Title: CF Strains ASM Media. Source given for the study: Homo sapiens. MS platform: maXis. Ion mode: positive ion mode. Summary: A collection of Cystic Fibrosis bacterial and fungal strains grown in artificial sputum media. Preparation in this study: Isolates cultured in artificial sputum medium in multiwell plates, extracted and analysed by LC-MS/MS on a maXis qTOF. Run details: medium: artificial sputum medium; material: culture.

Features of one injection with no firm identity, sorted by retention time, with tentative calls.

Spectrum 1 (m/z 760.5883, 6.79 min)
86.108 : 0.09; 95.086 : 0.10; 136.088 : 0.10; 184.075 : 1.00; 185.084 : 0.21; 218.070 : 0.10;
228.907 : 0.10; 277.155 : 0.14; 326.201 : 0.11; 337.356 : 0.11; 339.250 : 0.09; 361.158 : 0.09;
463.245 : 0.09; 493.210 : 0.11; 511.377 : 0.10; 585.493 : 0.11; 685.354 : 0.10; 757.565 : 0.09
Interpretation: Best ion formula, uncertain: C42H83NO8P+. Likely class: Glycerophospholipids.
Assigned peaks: 95.086 C7H11+; 184.075 C12H10NO+; 277.155 C13H26O4P+; 463.245 C22H40O8P+; 511.377 C26H56O7P+

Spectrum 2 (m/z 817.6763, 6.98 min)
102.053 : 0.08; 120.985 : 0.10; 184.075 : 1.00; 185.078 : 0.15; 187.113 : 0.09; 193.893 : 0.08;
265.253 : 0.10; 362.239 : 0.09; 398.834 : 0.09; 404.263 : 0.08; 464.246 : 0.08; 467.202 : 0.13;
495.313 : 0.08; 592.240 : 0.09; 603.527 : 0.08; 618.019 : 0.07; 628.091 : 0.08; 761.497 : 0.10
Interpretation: Probably SM 41:1;O3, C46H93N2O7P, as [M+H]+. A better scan would help confirm this.
Assigned peaks: 184.075 C12H10NO+; 187.113 C13H15O+; 265.253 C18H33O+

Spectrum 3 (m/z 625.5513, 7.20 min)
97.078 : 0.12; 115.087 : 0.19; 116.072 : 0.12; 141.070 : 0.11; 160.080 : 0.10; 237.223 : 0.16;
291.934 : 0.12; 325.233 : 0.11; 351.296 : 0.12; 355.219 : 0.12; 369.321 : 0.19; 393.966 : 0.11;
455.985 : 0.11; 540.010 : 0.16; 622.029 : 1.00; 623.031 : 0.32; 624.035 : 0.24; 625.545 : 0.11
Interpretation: Fragments with one fitting formula: 141.070 C11H9+, 116.072 C5H10NO2+, 115.087 C5H11N2O+. No formula scored well. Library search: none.

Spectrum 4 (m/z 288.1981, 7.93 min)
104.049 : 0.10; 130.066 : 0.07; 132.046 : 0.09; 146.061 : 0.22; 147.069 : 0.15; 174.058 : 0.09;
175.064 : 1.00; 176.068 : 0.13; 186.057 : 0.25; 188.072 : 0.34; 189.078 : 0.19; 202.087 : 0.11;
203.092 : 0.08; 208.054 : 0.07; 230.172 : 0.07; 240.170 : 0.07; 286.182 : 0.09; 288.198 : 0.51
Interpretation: Best ion formula, uncertain: C18H26NO2+. Likely class: Quinolines and derivatives.
Assigned peaks: 104.049 C7H6N+; 130.066 C9H8N+; 146.061 C9H8NO+; 188.072 C11H10NO2+; 202.087 C12H12NO2+; 288.198 C18H26NO2+ precursor

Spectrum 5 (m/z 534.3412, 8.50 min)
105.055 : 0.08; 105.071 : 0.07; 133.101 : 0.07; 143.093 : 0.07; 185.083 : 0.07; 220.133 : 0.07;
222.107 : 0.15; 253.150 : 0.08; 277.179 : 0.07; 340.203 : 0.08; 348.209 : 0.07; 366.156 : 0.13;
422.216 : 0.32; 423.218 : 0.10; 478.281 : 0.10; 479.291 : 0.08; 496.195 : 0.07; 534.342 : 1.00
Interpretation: Neutral losses: C4H8 to 478.281. Fragments with one fitting formula: 133.101 C10H13+, 105.071 C8H9+, 105.055 C4H9O3+. No formula scored well. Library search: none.

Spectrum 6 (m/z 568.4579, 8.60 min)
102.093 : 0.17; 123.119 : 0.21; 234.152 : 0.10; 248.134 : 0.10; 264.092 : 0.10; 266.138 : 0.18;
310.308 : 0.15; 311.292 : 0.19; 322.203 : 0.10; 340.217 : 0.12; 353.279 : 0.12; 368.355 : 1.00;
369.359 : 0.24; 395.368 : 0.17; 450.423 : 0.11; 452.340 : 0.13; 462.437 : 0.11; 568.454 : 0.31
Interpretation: C33H62NO6+; most likely C33H61NO6 as [M+H]+. No structure assigned. A better scan would help confirm this.
Possible structures for C33H61NO6 [M+H]+ (probability): 0.16 CCCCCCCCCCCCCCCCCC(=O)OCCN1C(C)(C)CC(OC(=O)CCC(=O)O)CC1(C)C (in silico); 0.84 other
Assigned peaks: 102.093 C5H12NO+; 266.138 C14H20NO4+; 311.292 C20H39O2+; 368.355 C23H46NO2+; 452.340 C26H46NO5+; 568.454 C33H62NO6+ precursor

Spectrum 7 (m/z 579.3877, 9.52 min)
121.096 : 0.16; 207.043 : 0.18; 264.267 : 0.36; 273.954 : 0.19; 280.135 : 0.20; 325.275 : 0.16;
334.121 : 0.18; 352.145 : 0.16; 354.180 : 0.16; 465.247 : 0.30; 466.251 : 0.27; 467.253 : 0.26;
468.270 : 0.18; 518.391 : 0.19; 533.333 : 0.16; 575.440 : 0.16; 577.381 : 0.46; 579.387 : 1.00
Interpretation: Fragments with one fitting formula: 121.096 C4H13N2O2+. No formula scored well. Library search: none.

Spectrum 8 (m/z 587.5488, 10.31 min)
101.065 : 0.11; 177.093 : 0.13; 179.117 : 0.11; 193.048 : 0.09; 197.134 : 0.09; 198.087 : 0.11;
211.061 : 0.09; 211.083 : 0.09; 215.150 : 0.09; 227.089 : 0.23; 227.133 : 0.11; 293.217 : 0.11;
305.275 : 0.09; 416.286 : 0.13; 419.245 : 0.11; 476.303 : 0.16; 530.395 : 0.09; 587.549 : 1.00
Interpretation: Ion formula C36H72N2NaO2+; adduct and structure open. This ion alone may not settle the call.
